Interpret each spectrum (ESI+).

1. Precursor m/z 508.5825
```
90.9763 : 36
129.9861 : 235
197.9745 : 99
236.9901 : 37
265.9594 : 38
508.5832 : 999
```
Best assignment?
Ion formula probably C35H74N+. A better scan would help confirm this. Elutes at 11.9 min.

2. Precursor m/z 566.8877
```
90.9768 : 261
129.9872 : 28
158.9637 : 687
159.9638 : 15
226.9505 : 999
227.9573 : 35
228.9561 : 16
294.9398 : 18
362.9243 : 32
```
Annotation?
Reads as inorganic or metal-containing ion. Elutes at 12.0 min.

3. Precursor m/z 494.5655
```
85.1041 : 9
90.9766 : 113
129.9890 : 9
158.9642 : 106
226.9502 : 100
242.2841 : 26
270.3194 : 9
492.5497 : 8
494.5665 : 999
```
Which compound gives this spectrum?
Reads as inorganic or metal-containing ion. A better scan would help confirm this. Elutes at 12.1 min.

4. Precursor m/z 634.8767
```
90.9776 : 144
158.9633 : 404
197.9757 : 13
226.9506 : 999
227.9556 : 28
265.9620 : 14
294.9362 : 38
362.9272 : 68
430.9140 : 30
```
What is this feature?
Reads as inorganic or metal-containing ion. Elutes at 12.1 min.

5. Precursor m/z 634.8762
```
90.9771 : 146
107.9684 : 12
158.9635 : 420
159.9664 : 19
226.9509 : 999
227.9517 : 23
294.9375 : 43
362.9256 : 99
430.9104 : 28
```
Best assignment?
Reads as inorganic or metal-containing ion. Elutes at 12.2 min.

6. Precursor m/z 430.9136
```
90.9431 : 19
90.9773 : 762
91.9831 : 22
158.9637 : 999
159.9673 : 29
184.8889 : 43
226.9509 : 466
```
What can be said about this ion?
Reads as inorganic or metal-containing ion. Elutes at 12.2 min.

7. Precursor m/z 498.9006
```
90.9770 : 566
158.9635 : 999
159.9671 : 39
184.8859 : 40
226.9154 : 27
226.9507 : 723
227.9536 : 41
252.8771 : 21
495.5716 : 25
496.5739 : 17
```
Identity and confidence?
Likely salt cluster ion: C7H3O10F6Na6+. Elutes at 12.2 min.

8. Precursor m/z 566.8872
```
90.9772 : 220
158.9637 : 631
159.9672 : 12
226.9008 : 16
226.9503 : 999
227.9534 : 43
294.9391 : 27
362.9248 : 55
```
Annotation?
Reads as inorganic or metal-containing ion. Elutes at 12.2 min.

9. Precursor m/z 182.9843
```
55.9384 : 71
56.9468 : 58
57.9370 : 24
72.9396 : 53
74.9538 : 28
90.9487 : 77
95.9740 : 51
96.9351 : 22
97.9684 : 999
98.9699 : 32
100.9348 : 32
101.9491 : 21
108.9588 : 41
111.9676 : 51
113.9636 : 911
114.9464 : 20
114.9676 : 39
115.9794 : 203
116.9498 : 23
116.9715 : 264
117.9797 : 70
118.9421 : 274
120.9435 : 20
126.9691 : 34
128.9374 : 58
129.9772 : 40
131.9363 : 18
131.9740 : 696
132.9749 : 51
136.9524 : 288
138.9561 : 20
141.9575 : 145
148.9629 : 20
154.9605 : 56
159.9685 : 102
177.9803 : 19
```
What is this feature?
Reads as inorganic or metal-containing ion. Elutes at 12.4 min.

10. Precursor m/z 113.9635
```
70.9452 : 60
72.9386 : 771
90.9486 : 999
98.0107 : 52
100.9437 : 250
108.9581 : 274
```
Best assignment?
Reads as inorganic or metal-containing ion. Elutes at 12.5 min.

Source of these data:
Organism or sample type: Mus musculus
Instrument: impact
Preparation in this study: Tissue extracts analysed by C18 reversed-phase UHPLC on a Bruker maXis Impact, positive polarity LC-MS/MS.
Method: C18 RP-UHPLC positive maXis Impact
Material: vagina
Keywords: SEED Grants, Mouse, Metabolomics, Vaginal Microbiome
